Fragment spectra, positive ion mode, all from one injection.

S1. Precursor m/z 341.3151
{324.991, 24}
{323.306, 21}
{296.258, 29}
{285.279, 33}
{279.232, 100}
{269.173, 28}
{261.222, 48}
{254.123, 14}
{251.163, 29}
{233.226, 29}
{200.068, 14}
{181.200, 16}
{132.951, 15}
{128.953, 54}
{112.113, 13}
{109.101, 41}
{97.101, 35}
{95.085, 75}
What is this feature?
Tentative composition C20H41N2O2+. This spectrum alone may not be enough to confirm it. Retention 13.7 min.

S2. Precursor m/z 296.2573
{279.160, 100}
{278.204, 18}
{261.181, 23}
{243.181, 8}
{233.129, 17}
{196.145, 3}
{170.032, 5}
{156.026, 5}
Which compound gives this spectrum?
Tentative composition C18H34NO2+. Some main peaks are unassigned, so the spectrum may be mixed. Retention 13.8 min.

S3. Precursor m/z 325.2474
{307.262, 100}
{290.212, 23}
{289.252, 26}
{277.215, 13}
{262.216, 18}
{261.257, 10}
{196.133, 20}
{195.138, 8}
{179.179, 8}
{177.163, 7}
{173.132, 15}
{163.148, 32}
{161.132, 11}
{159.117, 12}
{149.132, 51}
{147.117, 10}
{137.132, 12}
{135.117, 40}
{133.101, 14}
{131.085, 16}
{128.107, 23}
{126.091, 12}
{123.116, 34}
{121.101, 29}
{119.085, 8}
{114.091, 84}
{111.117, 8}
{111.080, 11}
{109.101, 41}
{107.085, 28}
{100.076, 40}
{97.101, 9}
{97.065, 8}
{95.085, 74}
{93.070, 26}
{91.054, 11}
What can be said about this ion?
Losses from the precursor: H2O + NH3 to 290.212. Low-mass fragments fit 163.148 C12H19+, 161.132 C12H17+, 149.132 C11H17+, 147.117 C11H15+, 137.132 C10H17+, 135.117 C10H15+, 133.101 C10H13+, 128.107 C7H14NO+, 123.116 C9H15+, 121.101 C9H13+, 119.085 C9H11+, 114.091 C6H12NO+, 111.117 C8H15+, 111.080 C7H11O+, 109.101 C8H13+, 107.085 C8H11+, 100.076 C5H10NO+, 97.101 C7H13+, 97.065 C6H9O+, 95.085 C7H11+, 93.070 C7H9+, 91.054 C7H7+. Retention 14.3 min.

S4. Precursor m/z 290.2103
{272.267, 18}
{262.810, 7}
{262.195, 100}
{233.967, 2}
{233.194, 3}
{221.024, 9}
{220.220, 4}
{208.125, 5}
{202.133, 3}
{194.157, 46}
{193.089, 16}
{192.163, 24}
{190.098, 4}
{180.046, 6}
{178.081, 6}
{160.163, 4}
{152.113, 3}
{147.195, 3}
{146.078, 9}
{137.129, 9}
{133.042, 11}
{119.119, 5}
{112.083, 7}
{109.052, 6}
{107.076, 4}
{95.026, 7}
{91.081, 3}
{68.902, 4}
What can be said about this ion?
Tentative composition C18H28NO2+. Retention 14.3 min.

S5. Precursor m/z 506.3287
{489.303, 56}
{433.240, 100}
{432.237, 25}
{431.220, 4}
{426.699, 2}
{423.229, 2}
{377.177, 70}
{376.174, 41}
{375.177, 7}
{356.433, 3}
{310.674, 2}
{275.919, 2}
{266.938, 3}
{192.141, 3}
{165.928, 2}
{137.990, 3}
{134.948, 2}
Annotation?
Losses from the precursor: NH3 to 489.303. Ranked ion formulas (unconfirmed): C29H48NO4S+ (score 0.27, explains 47%). Retention 14.6 min.

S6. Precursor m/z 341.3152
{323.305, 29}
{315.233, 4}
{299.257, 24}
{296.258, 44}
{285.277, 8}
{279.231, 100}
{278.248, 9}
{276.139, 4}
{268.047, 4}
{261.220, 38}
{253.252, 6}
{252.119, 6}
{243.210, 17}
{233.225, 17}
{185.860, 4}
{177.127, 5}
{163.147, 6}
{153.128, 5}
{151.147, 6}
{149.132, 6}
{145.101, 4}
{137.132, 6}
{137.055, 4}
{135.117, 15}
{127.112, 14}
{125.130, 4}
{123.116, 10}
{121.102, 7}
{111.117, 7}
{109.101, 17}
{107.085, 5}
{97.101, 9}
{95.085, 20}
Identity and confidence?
Losses from the precursor: H2O to 323.305, C2H7N to 296.258. Ranked ion formulas (unconfirmed): C20H41N2O2+ (score 0.88, explains 66%). If right, neutral C20H40N2O2, [M+H]+. If C20H41N2O2+: main product ions: 323.305 C20H39N2O+, 296.258 C18H34NO2+, 285.277 C18H37O2+, 278.248 C18H32NO+, 253.252 C17H33O+, 233.225 C17H29+, 177.127 C12H17O+, 163.147 C12H19+, 153.128 C10H17O+, 151.147 C11H19+, 149.132 C11H17+, 137.132 C10H17+, 135.117 C10H15+, 127.112 C8H15O+, 123.116 C9H15+, 121.102 C9H13+, 111.117 C8H15+, 109.101 C8H13+, 107.085 C8H11+, 97.101 C7H13+, 95.085 C7H11+. Retention 15.1 min.

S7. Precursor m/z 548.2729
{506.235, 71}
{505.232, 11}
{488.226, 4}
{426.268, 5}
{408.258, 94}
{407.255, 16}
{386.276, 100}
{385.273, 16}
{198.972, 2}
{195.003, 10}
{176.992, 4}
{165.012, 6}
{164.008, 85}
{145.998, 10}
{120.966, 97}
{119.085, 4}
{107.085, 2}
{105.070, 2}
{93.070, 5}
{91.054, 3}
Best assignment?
Ion formula C27H44NNaO7P+; adduct and structure open. Retention 15.2 min.

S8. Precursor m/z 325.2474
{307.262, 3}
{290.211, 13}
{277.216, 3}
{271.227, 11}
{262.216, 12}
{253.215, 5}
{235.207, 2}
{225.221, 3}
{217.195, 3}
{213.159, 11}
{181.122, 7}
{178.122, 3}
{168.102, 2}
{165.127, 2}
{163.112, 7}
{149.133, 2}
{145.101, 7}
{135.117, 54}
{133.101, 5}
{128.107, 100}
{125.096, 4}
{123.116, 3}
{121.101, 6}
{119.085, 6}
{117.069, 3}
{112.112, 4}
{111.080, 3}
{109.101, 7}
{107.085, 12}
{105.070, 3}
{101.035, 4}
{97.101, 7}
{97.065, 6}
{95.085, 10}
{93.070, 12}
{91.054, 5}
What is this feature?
Losses from the precursor: H2O + NH3 to 290.211. Ranked ion formulas (unconfirmed): C18H33N2O3+ (score 0.78, explains 100%). If right, neutral C18H32N2O3, [M+H]+. If C18H33N2O3+: peaks explained: 290.211 C18H28NO2+, 271.227 C16H31O3+, 262.216 C17H28NO+, 253.215 C16H29O2+, 213.159 C11H21N2O2+, 181.122 C11H17O2+, 163.112 C11H15O+, 145.101 C11H13+, 135.117 C10H15+, 133.101 C10H13+, 128.107 C7H14NO+, 121.101 C9H13+, 119.085 C9H11+, 109.101 C8H13+, 107.085 C8H11+, 97.101 C7H13+, 97.065 C6H9O+, 95.085 C7H11+, 93.070 C7H9+, 91.054 C7H7+. Retention 15.3 min.

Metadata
Sample origin: Mus musculus
MS platform: LTQ Orbitrap Velos
Sample metadata: material: brain cortex; extract: MPLEx chloroform/methanol, lipid phase; strain: C57BL/6J; time: 4 days; treatment: mock (PBS); method: LC-MS/MS lipidomics, positive mode, C18 150 mm
Project: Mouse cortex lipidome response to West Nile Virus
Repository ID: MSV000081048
